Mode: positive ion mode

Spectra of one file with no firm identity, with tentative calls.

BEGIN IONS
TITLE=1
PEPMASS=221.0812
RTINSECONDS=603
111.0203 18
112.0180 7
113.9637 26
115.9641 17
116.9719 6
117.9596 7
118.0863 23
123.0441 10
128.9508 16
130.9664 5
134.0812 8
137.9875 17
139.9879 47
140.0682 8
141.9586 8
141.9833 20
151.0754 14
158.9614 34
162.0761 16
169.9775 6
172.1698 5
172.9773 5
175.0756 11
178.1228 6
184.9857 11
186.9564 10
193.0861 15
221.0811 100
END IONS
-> Ion formula C12H13O4+; adduct and structure open. May be an in-source fragment. Much of the strong signal is not assigned to this ion.

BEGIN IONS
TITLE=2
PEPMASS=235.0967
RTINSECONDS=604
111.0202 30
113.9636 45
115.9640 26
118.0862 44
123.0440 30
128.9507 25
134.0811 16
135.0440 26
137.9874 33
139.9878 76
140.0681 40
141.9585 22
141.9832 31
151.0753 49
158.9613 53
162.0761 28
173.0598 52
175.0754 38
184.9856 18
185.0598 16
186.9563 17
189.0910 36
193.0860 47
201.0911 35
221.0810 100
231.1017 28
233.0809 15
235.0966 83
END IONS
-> Ion formula C13H15O4+; adduct and structure open. Much of the strong signal is not assigned to this ion.

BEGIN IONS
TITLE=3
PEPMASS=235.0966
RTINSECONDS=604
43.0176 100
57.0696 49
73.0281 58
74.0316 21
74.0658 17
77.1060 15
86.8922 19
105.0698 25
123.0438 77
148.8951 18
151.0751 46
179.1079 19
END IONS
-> C13H15O4+; most likely C13H14O4 as [M+H]+. No structure assigned.
Peaks:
m/z 43.0176 C2H3O+
m/z 57.0696 C4H9+
m/z 73.0281 C3H5O2+
m/z 105.0698 C8H9+
m/z 123.0438 C7H7O2+
m/z 151.0751 C9H11O2+ loss of C4H4O2
Chance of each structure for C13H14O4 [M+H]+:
4-Allyl-1,2-diacetoxybenzene, C=CCc1ccc(OC(C)=O)c(OC(C)=O)c1 (15%)
none of these (85%)

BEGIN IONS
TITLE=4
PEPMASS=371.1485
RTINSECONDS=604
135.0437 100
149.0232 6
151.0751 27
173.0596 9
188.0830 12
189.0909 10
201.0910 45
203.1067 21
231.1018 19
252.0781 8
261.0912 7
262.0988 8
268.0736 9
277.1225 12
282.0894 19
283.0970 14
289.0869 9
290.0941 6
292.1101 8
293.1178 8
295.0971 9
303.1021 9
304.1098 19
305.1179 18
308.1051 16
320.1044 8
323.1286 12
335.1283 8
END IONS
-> [M+H]+ of C21H22O6; best candidate, uncertain: Planinin, COc1ccc(C2OCC3C(c4ccc5c(c4)OCO5)OCC23)cc1OC.
Peaks:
m/z 135.0437 C8H7O2+
m/z 149.0232 C8H5O3+
m/z 151.0751 C9H11O2+
m/z 173.0596 C11H9O2+
m/z 188.0830 C12H12O2+•
m/z 189.0909 C12H13O2+
m/z 201.0910 C13H13O2+
m/z 203.1067 C13H15O2+
m/z 231.1018 C14H15O3+
m/z 261.0912 C18H13O2+
m/z 277.1225 C19H17O2+ loss of C2H6O4
Chance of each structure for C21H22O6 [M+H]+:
Planinin, COc1ccc(C2OCC3C(c4ccc5c(c4)OCO5)OCC23)cc1OC (65%)
none of these (35%)

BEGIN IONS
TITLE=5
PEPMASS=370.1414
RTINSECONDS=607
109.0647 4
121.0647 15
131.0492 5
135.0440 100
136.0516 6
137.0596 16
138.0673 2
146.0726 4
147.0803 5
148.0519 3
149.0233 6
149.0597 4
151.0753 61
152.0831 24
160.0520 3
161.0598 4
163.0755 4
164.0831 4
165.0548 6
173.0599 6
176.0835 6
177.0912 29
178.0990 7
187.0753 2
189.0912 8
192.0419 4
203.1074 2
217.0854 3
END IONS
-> Candidate ion formulas, none certain: C16H21FN3O6+ (100% of fragment height); C17H25NO6P+ (100% of fragment height). The first would be C16H20FN3O6 as [M+H]+. If C16H21FN3O6+: fragments: 192.0419 C5H7FN3O4+, 178.0990 C6H13FN3O2+, 176.0835 C6H11FN3O2+, 152.0831 C4H11FN3O2+, 146.0726 C5H9FN3O+, 136.0516 C3H7FN3O2+, 109.0647 C7H9O+.

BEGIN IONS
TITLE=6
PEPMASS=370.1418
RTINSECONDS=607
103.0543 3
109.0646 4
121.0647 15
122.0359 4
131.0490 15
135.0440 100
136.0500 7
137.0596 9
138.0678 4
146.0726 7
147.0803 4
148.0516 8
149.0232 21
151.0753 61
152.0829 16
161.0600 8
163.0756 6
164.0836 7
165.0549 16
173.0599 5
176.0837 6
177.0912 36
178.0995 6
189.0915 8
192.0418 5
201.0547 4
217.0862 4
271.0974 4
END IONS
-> Candidate ion formulas, none certain: C16H21FN3O6+ (96% of fragment height); C17H25NO6P+ (93% of fragment height). The first would be C16H20FN3O6 as [M+H]+. If C16H21FN3O6+: fragment formulas: 271.0974 C13H16FO5+, 192.0418 C5H7FN3O4+, 152.0829 C4H11FN3O2+, 148.0516 C4H7FN3O2+, 146.0726 C5H9FN3O+, 138.0678 C3H9FN3O2+, 109.0646 C7H9O+.

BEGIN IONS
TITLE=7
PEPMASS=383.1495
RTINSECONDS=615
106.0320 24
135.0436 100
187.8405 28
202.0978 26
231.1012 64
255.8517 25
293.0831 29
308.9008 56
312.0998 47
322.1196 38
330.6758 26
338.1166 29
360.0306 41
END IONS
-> Tentative composition C22H23O6+.

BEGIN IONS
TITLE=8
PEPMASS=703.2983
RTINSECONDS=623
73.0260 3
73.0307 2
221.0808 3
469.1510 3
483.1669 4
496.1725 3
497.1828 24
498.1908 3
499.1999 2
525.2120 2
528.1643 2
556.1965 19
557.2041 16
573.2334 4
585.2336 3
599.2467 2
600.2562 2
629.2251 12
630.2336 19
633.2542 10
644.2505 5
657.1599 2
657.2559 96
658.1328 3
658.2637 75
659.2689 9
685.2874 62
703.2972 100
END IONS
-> Candidate ion formulas, none certain: C37H43N4O10+ (92% of fragment height).

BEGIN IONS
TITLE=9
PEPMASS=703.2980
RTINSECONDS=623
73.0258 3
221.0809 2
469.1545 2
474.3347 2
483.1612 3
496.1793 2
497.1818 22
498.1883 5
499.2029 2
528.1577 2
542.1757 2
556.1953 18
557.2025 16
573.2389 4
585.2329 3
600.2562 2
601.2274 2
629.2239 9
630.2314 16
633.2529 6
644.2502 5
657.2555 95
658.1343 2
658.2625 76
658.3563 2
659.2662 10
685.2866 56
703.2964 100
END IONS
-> Candidate ion formulas, none certain: C37H43N4O10+ (86% of fragment height). Precursor loses H2O to 685.2866, C2H6O to 657.2555.

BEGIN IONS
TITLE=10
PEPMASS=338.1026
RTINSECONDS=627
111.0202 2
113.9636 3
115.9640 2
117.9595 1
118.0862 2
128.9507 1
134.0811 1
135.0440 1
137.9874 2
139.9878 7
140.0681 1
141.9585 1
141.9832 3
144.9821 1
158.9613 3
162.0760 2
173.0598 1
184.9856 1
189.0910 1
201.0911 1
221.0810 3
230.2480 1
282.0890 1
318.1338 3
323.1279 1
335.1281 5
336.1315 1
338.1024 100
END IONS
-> Ion formula C19H16NO5+; adduct and structure open. A better scan would help confirm this.

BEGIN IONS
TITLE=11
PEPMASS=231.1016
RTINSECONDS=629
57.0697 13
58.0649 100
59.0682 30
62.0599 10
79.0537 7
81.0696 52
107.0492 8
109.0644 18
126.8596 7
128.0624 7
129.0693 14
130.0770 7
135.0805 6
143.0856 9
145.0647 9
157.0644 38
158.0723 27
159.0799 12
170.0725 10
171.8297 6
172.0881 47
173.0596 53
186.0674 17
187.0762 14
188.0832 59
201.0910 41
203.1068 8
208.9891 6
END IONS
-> C14H15O3+; most likely C14H14O3 as [M+H]+. No structure assigned.
Peaks:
m/z 57.0697 C4H9+
m/z 79.0537 C6H7+
m/z 81.0696 C6H9+
m/z 107.0492 C7H7O+
m/z 109.0644 C7H9O+
m/z 129.0693 C10H9+
m/z 135.0805 C9H11O+ loss of C5H4O2
m/z 143.0856 C11H11+ loss of C3H4O3
m/z 145.0647 C10H9O+ loss of C4H6O2
m/z 157.0644 C11H9O+ loss of C3H6O2
m/z 158.0723 C11H10O+•
m/z 159.0799 C11H11O+ loss of C3H4O2
m/z 170.0725 C12H10O+•
m/z 172.0881 C12H12O+•
m/z 173.0596 C11H9O2+ loss of C3H6O
m/z 186.0674 C12H10O2+•
m/z 188.0832 C12H12O2+•
m/z 201.0910 C13H13O2+ loss of CH2O
m/z 203.1068 C13H15O2+ loss of CO

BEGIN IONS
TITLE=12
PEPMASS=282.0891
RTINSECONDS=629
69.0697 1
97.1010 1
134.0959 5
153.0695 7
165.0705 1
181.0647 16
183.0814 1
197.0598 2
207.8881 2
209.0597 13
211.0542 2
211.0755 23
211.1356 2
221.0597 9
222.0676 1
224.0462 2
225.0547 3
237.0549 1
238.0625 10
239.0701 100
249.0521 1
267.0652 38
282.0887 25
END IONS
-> Candidate ion formulas, none certain: C14H17ClNO3+ (88% of fragment height).

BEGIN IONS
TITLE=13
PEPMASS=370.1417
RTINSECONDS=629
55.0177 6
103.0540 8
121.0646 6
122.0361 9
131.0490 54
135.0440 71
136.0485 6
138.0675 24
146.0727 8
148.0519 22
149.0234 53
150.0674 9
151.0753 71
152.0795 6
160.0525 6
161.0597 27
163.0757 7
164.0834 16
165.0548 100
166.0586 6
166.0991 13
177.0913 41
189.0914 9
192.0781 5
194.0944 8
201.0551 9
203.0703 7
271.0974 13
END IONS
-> Reads as calcium adduct ion (CaC15H26N2O6+).

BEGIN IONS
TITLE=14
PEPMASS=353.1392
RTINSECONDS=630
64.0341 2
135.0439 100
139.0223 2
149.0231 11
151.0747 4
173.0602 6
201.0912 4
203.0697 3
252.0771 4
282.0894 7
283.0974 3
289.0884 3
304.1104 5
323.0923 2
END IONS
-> [M+H-H2O]+ of C21H22O6; best candidate, uncertain: Planinin, COc1ccc(C2OCC3C(c4ccc5c(c4)OCO5)OCC23)cc1OC.
Peaks:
m/z 135.0439 C8H7O2+
m/z 149.0231 C8H5O3+
m/z 173.0602 C11H9O2+
Chance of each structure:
Planinin, COc1ccc(C2OCC3C(c4ccc5c(c4)OCO5)OCC23)cc1OC as [M+H-H2O]+ (63%)
c1cc2c(cc1C1OCC3C(c4ccc5c(c4)OCO5)OCC13)COC2 as [M+H]+ (9%)
none of these (28%)

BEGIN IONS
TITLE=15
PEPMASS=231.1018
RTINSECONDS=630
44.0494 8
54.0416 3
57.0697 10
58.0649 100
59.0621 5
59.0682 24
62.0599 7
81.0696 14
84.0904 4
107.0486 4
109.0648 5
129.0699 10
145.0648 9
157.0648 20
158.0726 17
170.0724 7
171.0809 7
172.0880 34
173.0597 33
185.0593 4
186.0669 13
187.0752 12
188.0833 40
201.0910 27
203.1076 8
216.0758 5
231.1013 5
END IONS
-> C14H15O3+; most likely C14H14O3 as [M+H]+. No structure assigned.
Peaks:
m/z 57.0697 C4H9+
m/z 81.0696 C6H9+
m/z 107.0486 C7H7O+
m/z 109.0648 C7H9O+
m/z 129.0699 C10H9+
m/z 145.0648 C10H9O+ loss of C4H6O2
m/z 157.0648 C11H9O+ loss of C3H6O2
m/z 158.0726 C11H10O+•
m/z 171.0809 C12H11O+ loss of C2H4O2
m/z 172.0880 C12H12O+•
m/z 173.0597 C11H9O2+ loss of C3H6O
m/z 185.0593 C12H9O2+ loss of C2H6O
m/z 186.0669 C12H10O2+•
m/z 187.0752 C12H11O2+ loss of C2H4O
m/z 188.0833 C12H12O2+•
m/z 201.0910 C13H13O2+ loss of CH2O
m/z 231.1013 precursor
